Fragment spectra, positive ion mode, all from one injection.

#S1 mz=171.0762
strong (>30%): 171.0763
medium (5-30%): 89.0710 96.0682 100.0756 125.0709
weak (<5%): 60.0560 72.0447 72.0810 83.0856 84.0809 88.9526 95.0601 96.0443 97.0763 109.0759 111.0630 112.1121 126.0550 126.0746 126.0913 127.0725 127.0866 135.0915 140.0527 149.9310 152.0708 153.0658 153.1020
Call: Mass differences fit CH2O2 to 125.0709. Assigned ions: 125.0709 C6H9N2O+, 100.0756 C5H10NO+. [M+H]+ of C7H10N2O3; best candidate, uncertain: 1-methyl-5-imidazolelactic acid, Cn1cncc1CC(O)C(=O)O. Class: Azoles. Elutes at 19 s.
Possible structures for C7H10N2O3 [M+H]+ (probability): 1-methyl-5-imidazolelactic acid, Cn1cncc1CC(O)C(=O)O: 60%; none of these: 40%

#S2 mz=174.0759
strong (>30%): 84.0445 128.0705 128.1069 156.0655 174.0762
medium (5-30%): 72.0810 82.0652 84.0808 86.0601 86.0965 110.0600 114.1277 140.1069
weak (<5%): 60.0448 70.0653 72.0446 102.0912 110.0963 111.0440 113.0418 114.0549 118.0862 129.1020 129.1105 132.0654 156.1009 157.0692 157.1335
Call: Mass differences fit H2O to 156.0655, CH2O2 to 128.0705. Peaks explained: 156.0655 C7H10NO3+, 128.0705 C6H10NO2+, 84.0808 C5H10N+, 84.0445 C4H6NO+. Ion C7H12NO4+, likely [M+H]+ of C7H11NO4; structure open. Elutes at 21 s.

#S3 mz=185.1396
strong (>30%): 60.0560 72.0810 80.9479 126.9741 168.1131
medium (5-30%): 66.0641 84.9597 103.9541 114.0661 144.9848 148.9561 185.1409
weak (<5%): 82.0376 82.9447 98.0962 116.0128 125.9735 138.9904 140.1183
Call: Mass differences fit NH3 to 168.1131. Ion C8H17N4O+, likely [M+H]+ of C8H16N4O; structure open. Elutes at 18 s.

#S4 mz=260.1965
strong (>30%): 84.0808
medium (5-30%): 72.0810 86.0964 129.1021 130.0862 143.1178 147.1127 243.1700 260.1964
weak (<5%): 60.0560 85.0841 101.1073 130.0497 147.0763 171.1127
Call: Mass differences fit NH3 to 243.1700. [M+H]+ of C12H25N3O3; a weak lead is H-Lys-Leu-OH, CC(C)CC(NC(=O)C(N)CCCCN)C(=O)O or something close to it. Elutes at 23 s.
Possible structures for C12H25N3O3 [M+H]+ (probability): H-Lys-Leu-OH, CC(C)CC(NC(=O)C(N)CCCCN)C(=O)O: 57%; Lysyl-Isoleucine, CCC(C)C(NC(=O)C(N)CCCCN)C(=O)O: 4%; none of these: 39%

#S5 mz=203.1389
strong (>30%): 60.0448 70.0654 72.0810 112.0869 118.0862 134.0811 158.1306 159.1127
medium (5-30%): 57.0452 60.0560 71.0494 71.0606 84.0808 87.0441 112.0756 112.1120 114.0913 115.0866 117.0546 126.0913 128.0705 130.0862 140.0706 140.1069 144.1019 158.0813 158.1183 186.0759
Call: Mass differences fit CH3NO to 158.1183, C2H7N to 158.0813. Peaks explained: 118.0862 C5H12NO2+, 70.0654 C4H8N+, 60.0448 C2H6NO+. Ion C9H19N2O3+, likely [M+H]+ of C9H18N2O3; structure open. Class: Carboxylic acids and derivatives. Elutes at 22 s.

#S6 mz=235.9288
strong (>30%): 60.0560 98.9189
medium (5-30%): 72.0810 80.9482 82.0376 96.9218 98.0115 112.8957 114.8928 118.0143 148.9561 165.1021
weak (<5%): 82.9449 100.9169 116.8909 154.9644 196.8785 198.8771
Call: No confident formula. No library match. Elutes at 17 s.

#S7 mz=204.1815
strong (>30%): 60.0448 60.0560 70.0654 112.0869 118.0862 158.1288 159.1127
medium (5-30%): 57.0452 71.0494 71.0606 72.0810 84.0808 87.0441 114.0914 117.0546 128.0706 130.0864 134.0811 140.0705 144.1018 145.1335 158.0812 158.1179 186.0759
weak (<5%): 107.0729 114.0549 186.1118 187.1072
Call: Small ions: 158.1288 C7H16N3O+, 145.1335 C7H17N2O+, 71.0606 C3H7N2+, 57.0452 C2H5N2+. Ranked ion formulas (unconfirmed): C8H22N5O+ (61% of fragment height). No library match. Elutes at 21 s.

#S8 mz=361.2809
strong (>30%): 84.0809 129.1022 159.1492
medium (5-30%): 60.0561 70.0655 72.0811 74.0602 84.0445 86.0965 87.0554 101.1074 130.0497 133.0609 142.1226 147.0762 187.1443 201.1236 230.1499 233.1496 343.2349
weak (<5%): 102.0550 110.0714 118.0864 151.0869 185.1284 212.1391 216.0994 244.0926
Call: Small ions: 159.1492 C8H19N2O+, 142.1226 C8H16NO+, 129.1022 C6H13N2O+, 86.0965 C5H12N+, 84.0809 C5H10N+. Ranked ion formulas (unconfirmed): C17H37N4O4+ (97% of fragment height). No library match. Elutes at 25 s.

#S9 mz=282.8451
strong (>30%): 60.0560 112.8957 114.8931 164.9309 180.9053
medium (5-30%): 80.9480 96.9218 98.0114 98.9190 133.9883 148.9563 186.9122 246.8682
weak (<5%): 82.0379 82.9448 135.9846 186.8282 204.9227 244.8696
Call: Likely inorganic or metal-containing ion. Elutes at 16 s.

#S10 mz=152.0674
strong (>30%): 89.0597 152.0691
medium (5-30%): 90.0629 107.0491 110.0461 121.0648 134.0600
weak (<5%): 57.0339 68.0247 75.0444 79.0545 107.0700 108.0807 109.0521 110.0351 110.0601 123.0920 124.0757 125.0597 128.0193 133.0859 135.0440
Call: Small ions: 89.0597 C4H9O2+. No confident formula. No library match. Elutes at 22 s.

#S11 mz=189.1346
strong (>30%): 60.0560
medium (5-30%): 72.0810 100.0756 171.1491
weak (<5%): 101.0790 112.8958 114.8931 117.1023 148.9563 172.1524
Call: Ion C7H17N4O2+, likely [M+H]+ of C7H16N4O2; structure open. Elutes at 17 s.

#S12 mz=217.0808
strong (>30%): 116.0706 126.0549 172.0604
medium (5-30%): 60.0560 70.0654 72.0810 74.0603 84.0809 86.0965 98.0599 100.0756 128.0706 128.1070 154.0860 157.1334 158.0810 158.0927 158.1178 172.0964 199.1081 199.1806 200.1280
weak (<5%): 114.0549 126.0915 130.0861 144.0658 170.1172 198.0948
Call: Mass differences fit CH3NO to 172.0604. Small ions: 126.0549 C6H8NO2+, 116.0706 C5H10NO2+, 74.0603 C3H8NO+, 72.0810 C4H10N+, 70.0654 C4H8N+. Ranked ion formulas (unconfirmed): C8H13N2O5+ (69% of fragment height). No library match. Elutes at 20 s.

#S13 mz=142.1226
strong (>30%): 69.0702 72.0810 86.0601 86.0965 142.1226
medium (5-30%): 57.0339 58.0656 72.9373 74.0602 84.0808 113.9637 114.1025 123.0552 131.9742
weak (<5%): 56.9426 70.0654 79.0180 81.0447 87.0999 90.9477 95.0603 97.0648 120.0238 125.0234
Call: Mass differences fit C4H8 to 86.0601, C5H8 to 74.0602. Ion C8H16NO+, likely [M+H]+ of C8H15NO; structure open. Elutes at 23 s.

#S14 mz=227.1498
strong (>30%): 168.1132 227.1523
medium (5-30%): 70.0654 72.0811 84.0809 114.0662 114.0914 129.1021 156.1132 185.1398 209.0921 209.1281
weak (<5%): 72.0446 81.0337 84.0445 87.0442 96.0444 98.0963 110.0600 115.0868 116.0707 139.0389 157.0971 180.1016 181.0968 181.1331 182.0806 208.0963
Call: Mass differences fit C2H2O to 185.1398. Small ions: 168.1132 C8H14N3O+, 114.0914 C6H12NO+, 84.0809 C5H10N+, 72.0811 C4H10N+, 70.0654 C4H8N+. Ranked ion formulas (unconfirmed): C10H19N4O2+ (86% of fragment height). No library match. Elutes at 24 s.

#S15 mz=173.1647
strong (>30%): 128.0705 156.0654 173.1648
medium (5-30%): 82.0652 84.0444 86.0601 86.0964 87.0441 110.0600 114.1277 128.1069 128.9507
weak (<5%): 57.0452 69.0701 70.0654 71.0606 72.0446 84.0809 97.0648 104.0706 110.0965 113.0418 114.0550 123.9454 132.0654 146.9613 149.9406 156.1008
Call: Mass differences fit C2H7N to 128.1069. Ion formula C9H21N2O+; adduct and structure open. This scan alone may not settle the call. Elutes at 22 s.

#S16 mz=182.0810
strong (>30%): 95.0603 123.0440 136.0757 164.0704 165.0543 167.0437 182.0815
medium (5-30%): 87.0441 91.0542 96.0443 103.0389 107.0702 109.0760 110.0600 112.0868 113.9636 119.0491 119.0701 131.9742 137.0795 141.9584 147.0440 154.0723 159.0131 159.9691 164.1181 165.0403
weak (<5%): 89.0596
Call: Mass differences fit NH3 to 165.0543, H2O to 164.0704, H2O + NH3 to 147.0440, CH2O2 to 136.0757. [M+H]+ of C9H11NO3; best candidate, uncertain: Tyrosine, NC(Cc1ccc(O)cc1)C(=O)O. Elutes at 23 s.
Possible structures for C9H11NO3 [M+H]+ (probability): Tyrosine, NC(Cc1ccc(O)cc1)C(=O)O: 56%; o-Tyrosine, NC(Cc1ccccc1O)C(=O)O: 7%; 3-Hydroxyphenylalanine, NC(Cc1cccc(O)c1)C(=O)O: 3%; none of these: 34%

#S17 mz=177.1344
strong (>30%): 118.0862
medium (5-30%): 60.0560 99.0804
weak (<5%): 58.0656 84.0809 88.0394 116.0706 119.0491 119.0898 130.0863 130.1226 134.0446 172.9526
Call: Ion C6H17N4O2+, likely [M+H]+ of C6H16N4O2; structure open. Elutes at 20 s.
Possible structures for C6H16N4O2 [M+H]+ (probability): NC(N)=NCCNCC(O)CO (in silico): 15%; 2-[(4S)-4-amino-5,5-dihydroxypentyl]guanidine, NC(N)=NCCCC(N)C(O)O: 6%; none of these: 79%

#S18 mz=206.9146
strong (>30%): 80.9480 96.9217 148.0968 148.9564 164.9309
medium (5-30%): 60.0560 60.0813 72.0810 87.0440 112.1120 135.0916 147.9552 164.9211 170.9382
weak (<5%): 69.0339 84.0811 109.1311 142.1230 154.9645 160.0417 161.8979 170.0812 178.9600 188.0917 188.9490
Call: Likely inorganic or metal-containing ion. Elutes at 19 s.

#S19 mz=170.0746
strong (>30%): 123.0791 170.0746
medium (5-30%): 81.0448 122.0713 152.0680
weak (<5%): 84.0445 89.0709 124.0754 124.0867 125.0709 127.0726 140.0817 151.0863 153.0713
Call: Mass differences fit CH4S to 122.0713. Tentative composition C7H12N3S+. This spectrum alone may not be enough to confirm it. Elutes at 25 s.
Possible structures for C7H11N3S [M+H]+ (probability): 2-methyl-5-(methylsulfanylmethyl)pyrimidin-4-amine, CSCc1cnc(C)nc1N: 34%; none of these: 66%

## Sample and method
Organism or sample type: Homo sapiens
Mass spectrometer: Q Exactive
Preparation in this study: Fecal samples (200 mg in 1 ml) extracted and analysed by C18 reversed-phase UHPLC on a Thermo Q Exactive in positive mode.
Treatment: stored in buffer
Method: C18 RP UHPLC positive, Q Exactive
Material: stool
Data set: Neurogerm Core buffer-stored samples.
Repository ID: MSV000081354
